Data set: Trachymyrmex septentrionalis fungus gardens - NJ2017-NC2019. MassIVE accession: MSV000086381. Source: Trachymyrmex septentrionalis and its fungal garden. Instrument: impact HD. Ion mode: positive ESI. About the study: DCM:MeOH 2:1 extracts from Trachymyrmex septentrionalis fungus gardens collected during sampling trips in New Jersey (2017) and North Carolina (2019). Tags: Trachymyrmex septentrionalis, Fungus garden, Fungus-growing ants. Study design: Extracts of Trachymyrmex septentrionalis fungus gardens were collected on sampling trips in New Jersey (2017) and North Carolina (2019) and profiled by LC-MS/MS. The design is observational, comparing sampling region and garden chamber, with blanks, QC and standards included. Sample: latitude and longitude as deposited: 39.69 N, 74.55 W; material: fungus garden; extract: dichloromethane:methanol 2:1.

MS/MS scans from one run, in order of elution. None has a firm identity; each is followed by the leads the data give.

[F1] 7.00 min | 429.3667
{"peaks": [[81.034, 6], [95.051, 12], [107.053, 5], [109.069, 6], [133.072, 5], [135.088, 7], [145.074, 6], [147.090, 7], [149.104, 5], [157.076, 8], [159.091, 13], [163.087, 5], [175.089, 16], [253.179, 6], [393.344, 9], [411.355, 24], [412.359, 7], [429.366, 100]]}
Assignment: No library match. Formula: undetermined. Precursor loses H2O to 411.355, 2 H2O to 393.344. Fragments with one fitting formula: 159.091 C10H11N2+, 81.034 C5H5O+. Possible markers: 159.091 (tryptophan immonium).

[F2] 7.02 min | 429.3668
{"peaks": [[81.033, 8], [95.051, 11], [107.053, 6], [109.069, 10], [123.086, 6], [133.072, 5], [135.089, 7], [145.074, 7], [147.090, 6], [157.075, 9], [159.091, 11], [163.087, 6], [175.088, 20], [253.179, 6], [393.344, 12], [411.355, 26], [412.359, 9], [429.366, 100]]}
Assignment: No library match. Formula: undetermined. Precursor loses H2O to 411.355, 2 H2O to 393.344. Fragments with one fitting formula: 81.033 C5H5O+.

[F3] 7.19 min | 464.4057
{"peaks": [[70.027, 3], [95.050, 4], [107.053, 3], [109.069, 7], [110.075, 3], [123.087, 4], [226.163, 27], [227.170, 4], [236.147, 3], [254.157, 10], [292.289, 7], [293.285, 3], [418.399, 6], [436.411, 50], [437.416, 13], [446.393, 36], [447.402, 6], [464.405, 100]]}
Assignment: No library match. Formula: undetermined. Precursor loses CO to 436.411, CH2O2 to 418.399.

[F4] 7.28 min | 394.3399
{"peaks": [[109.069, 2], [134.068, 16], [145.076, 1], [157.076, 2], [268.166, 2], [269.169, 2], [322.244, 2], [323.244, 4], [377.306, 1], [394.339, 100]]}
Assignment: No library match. Formula: undetermined. Fragments with one fitting formula: 157.076 C10H9N2+, 145.076 C9H9N2+.

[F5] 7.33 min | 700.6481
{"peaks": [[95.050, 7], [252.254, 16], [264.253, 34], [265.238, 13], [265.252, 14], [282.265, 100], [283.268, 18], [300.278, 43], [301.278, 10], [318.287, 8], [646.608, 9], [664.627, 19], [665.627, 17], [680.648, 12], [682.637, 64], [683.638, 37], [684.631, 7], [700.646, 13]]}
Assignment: Ion formula probably C42H86NO6+. A better scan would help confirm this. Much of the strong signal is not assigned to this ion.

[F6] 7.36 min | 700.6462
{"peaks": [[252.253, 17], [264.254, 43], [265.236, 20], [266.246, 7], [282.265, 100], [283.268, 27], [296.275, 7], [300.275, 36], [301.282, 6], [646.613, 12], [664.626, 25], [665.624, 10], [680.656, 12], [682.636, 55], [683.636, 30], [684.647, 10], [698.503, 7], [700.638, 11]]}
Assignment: Ion formula probably C42H86NO6+. A better scan would help confirm this. Much of the strong signal is not assigned to this ion.

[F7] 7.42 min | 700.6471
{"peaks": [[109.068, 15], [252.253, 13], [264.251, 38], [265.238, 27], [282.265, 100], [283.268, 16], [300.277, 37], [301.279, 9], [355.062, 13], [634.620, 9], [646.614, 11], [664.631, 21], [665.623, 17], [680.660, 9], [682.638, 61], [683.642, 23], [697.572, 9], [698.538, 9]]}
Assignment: Ion formula probably C42H86NO6+. A better scan would help confirm this. Much of the strong signal is not assigned to this ion.

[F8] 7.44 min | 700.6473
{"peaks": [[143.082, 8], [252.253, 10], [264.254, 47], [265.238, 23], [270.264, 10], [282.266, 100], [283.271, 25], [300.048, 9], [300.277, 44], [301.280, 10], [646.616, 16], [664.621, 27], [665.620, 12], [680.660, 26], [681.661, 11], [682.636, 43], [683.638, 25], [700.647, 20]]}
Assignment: Ion formula probably C42H86NO6+. A better scan would help confirm this. Much of the strong signal is not assigned to this ion.

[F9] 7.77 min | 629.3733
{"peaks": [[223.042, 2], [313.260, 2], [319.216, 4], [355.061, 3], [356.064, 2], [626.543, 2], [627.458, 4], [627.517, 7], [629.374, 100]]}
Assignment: Ion formula probably C38H55NaO4P+. This ion alone may not settle the call.

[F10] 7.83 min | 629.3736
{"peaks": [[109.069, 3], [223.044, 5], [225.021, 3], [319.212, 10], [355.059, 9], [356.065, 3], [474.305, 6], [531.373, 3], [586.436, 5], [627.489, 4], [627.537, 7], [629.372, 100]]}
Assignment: Ion formula probably C38H55NaO4P+. This ion alone may not settle the call.

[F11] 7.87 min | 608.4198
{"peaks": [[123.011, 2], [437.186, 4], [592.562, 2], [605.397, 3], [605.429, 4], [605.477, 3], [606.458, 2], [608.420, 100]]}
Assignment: Ion formula probably C36H60NNaO3P+. This ion alone may not settle the call.

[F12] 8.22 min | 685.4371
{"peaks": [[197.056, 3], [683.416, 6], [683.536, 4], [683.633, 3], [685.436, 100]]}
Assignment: The ion is C42H63NaO4P+. This ion alone may not settle the call.

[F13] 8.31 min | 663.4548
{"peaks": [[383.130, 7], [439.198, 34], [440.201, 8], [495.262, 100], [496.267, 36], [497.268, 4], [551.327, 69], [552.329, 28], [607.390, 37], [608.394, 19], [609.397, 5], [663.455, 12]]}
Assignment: The ion is C42H64O4P+. A better scan would help confirm this.

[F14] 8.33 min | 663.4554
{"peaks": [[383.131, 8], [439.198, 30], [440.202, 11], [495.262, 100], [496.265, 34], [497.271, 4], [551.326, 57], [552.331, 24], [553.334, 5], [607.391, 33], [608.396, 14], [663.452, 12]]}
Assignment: The ion is C42H64O4P+. A better scan would help confirm this.

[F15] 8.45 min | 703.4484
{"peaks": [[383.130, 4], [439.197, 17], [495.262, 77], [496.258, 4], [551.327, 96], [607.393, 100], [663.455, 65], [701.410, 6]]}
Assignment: Ion formula probably C42H65NaO5P+.
Assigned peaks: 663.455 C42H64O4P+ (HNaO lost); 607.393 C38H56O4P+ (C4H9NaO lost); 495.262 C28H41NaO4P+

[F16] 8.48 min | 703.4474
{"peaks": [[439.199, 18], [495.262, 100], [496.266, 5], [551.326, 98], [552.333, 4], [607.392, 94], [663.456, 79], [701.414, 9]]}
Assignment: Ion formula probably C42H65NaO5P+.
Assigned peaks: 607.392 C38H56O4P+ (C4H9NaO lost); 551.326 C32H49NaO4P+; 495.262 C28H41NaO4P+

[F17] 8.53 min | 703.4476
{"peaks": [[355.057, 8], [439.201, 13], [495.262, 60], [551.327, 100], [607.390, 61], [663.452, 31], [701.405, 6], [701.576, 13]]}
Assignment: Ion formula probably C42H65NaO5P+.
Assigned peaks: 495.262 C28H41NaO4P+; 439.201 C24H33NaO4P+

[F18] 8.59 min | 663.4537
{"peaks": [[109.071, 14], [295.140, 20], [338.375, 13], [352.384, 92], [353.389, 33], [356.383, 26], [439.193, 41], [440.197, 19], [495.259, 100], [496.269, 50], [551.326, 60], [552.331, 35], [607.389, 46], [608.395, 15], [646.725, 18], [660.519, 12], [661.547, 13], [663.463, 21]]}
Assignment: Ion formula probably C42H64O4P+. Much of the strong signal is not assigned to this ion.

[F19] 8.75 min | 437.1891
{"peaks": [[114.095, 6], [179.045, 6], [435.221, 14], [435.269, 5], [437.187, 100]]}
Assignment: Ion formula probably C25H29N2O3S+. A better scan would help confirm this.

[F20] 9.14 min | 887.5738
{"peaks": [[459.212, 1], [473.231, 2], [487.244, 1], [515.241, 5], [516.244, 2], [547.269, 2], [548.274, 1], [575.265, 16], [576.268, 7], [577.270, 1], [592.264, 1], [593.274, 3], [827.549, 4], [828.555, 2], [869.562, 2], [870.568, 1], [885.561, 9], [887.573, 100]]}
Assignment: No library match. Formula: undetermined. Precursor loses H2O to 869.562, C2H4O2 to 827.549.
